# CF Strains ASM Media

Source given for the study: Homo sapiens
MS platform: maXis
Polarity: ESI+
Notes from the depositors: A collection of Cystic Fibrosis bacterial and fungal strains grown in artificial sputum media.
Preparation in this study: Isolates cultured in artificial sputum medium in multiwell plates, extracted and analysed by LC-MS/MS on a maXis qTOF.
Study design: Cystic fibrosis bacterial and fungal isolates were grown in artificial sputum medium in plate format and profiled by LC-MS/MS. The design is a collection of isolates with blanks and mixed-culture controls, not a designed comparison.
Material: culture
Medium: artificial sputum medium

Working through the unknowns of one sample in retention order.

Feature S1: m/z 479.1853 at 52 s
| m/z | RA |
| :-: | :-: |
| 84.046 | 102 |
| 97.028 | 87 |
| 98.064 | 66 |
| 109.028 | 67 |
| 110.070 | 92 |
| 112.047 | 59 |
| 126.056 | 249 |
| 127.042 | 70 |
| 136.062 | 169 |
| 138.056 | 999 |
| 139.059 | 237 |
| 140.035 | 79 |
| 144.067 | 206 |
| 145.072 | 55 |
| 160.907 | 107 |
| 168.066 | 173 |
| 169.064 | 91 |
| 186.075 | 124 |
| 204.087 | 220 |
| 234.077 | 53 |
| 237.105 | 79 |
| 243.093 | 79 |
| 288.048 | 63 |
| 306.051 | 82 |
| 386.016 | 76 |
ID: [M+H-H2O]+ of C19H32N2O13; probably (NAG)(NAM)-None, CC(=O)NC1C(OC2C(CO)OC(O)C(NC(C)=O)C2OC(C)C(=O)O)OC(CO)C(O)C1O or a near isomer. Class: Organooxygen compounds. Estimated probability 0.77.
Structure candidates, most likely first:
(NAG)(NAM)-None, CC(=O)NC1C(OC2C(CO)OC(O)C(NC(C)=O)C2OC(C)C(=O)O)OC(CO)C(O)C1O as [M+H-H2O]+, p=45%
(NAG)(anNAM)-None, CC(=O)NC1C(OC2C3COC(O3)C(NC(C)=O)C2OC(C)C(=O)O)OC(CO)C(O)C1O as [M+H]+, p=7%
beta-MurNAc-(1->4)-GlcpNAc, CC(=O)NC1C(O)OC(CO)C(OC2OC(CO)C(O)C(OC(C)C(=O)O)C2NC(C)=O)C1O as [M+H-H2O]+, p=7%
CC(=O)NC1C(OC(=O)C(C)OC2C(O)C(CO)OC(O)C2NC(C)=O)OC(CO)C(O)C1O as [M+H-H2O]+, p=3%
none of these, p=38%
Assigned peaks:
m/z 243.093 C17H11N2+
m/z 234.077 C12H12NO4+
m/z 204.087 C8H14NO5+
m/z 186.075 C8H12NO4+
m/z 169.064 C12H9O+
m/z 168.066 C8H10NO3+
m/z 144.067 C6H10NO3+
m/z 140.035 C6H6NO3+
m/z 138.056 C7H8NO2+
m/z 136.062 C4H10NO4+
m/z 126.056 C6H8NO2+
m/z 109.028 C6H5O2+
m/z 97.028 C5H5O2+
m/z 84.046 C4H6NO+

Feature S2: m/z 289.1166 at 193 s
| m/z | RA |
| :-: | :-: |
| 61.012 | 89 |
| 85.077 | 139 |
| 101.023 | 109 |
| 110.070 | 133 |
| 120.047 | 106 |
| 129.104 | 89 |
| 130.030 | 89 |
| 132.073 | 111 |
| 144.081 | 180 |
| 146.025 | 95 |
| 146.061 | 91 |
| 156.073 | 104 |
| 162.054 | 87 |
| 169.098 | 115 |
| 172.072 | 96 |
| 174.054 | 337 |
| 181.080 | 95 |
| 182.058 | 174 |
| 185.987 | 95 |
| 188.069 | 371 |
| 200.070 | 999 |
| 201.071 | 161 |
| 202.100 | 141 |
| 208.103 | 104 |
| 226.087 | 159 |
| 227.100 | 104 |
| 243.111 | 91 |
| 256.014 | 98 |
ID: C15H17N2O4+; most likely C15H16N2O4 as [M+H]+. No structure assigned. A better scan would help confirm this. Estimated probability 0.77.
Structure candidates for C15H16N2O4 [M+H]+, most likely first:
Apaziquone, Cn1c(C=CCO)c(CO)c2c1C(=O)C=C(N1CC1)C2=O, p=17%
none of these, p=83%
Assigned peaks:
m/z 243.111 C14H15N2O2+ loss of CH2O2
m/z 226.087 C14H12NO2+ loss of CH5NO2
m/z 200.070 C12H10NO2+ loss of C3H7NO2
m/z 188.069 C11H10NO2+
m/z 174.054 C10H8NO2+
m/z 169.098 C8H13N2O2+
m/z 162.054 C9H8NO2+
m/z 146.061 C9H8NO+
m/z 144.081 C10H10N+
m/z 101.023 C4H5O3+
m/z 85.077 C4H9N2+

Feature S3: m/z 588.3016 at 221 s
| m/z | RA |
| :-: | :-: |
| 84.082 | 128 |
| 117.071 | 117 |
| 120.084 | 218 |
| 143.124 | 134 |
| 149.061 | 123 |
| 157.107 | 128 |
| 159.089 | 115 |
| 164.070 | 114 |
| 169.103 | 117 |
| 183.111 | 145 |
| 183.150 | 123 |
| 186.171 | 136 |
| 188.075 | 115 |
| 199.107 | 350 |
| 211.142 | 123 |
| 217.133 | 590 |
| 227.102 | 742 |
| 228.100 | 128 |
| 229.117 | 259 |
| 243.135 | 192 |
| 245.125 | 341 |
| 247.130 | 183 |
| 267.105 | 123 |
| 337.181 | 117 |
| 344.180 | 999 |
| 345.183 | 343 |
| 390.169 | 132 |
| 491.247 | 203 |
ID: Best ion formula, uncertain: C29H42N5O8+. Estimated probability 0.61.
Structure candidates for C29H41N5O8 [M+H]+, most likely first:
CC(C)C(NC(=O)C(CCC(=O)O)NC(=O)C1CCCN1C(=O)C1CCCN1C(=O)C(N)Cc1ccccc1)C(=O)O (in silico), p=13%
none of these, p=87%
Assigned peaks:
m/z 491.247 C24H35N4O7+ loss of C5H7NO
m/z 390.169 C19H24N3O6+
m/z 337.181 C22H25O3+
m/z 247.130 C10H19N2O5+
m/z 245.125 C9H17N4O4+
m/z 243.135 C11H19N2O4+
m/z 227.102 C10H15N2O4+
m/z 217.133 C13H17N2O+
m/z 199.107 C9H15N2O3+
m/z 186.171 C8H20N5+
m/z 183.150 C10H19N2O+
m/z 157.107 C6H13N4O+
m/z 149.061 C9H9O2+
m/z 117.071 C9H9+
m/z 84.082 C5H10N+

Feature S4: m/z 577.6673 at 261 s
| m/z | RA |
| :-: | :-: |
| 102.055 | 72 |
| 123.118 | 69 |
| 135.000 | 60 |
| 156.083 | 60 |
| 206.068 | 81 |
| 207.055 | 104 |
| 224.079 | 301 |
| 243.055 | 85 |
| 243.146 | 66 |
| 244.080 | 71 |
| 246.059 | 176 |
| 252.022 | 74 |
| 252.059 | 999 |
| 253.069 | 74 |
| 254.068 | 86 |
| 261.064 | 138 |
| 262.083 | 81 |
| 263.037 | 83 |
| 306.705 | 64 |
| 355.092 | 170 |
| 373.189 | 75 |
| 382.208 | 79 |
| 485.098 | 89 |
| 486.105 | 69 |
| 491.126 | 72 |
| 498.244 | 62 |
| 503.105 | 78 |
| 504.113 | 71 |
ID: Low-mass fragments fit 123.118 C9H15+, 102.055 C4H8NO2+. No confident formula. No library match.

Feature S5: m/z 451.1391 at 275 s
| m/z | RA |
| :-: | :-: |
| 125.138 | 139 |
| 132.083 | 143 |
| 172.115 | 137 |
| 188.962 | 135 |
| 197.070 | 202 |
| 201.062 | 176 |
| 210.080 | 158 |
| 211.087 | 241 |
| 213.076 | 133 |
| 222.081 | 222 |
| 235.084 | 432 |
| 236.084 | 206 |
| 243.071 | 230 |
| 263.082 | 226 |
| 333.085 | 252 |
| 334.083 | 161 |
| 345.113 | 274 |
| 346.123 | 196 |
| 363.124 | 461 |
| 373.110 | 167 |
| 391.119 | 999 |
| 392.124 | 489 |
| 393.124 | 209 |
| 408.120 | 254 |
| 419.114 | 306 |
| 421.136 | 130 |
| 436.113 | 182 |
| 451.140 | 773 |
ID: Neutral losses: CH4O to 419.114, C2H4O2 to 391.119. No confident formula. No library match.

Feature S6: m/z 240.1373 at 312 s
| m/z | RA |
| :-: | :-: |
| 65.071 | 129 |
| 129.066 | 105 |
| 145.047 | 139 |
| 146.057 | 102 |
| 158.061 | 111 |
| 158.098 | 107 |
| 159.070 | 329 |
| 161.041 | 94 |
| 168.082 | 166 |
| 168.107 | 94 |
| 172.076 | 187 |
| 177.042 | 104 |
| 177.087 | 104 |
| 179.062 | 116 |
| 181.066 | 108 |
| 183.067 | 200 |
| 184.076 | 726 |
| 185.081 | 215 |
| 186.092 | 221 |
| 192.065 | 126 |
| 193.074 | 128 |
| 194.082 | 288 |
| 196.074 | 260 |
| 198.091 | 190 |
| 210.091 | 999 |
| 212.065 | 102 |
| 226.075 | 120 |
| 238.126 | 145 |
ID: Neutral losses: C3H6 to 198.091, C5H8 to 172.076. No confident formula. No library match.

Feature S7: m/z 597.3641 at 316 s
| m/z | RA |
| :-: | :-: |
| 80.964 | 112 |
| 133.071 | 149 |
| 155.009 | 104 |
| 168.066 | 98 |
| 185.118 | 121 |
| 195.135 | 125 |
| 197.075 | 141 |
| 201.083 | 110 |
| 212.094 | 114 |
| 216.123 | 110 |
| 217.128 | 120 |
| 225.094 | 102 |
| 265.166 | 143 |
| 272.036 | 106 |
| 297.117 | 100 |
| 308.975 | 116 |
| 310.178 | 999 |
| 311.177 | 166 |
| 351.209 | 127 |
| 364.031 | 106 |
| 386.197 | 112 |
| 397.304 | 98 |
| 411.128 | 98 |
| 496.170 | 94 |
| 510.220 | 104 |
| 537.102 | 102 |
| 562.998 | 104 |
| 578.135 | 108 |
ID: Best ion formula, uncertain: C36H50N2NaO4+. Another ion of the same compound would help confirm this. Estimated probability 0.55.
Assigned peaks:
m/z 216.123 C10H18NO4+
m/z 212.094 C10H14NO4+
m/z 201.083 C6H14N2NaO4+
m/z 185.118 C10H17O3+
m/z 168.066 C8H10NO3+
m/z 155.009 C5H3N2O4+

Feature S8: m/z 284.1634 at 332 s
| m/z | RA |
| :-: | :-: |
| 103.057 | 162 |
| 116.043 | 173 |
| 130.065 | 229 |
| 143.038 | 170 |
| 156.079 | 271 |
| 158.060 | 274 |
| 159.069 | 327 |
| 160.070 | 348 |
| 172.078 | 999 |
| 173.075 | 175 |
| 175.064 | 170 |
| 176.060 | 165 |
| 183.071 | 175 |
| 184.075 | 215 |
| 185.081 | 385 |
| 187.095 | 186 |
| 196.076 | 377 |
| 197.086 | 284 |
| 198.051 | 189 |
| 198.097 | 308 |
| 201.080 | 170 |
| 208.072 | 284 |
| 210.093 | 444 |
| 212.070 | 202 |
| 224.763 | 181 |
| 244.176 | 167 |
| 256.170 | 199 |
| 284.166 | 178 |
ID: C18H22NO2+; most likely C18H21NO2 as [M+H]+. No structure assigned. Much of the strong signal is not assigned to this ion.
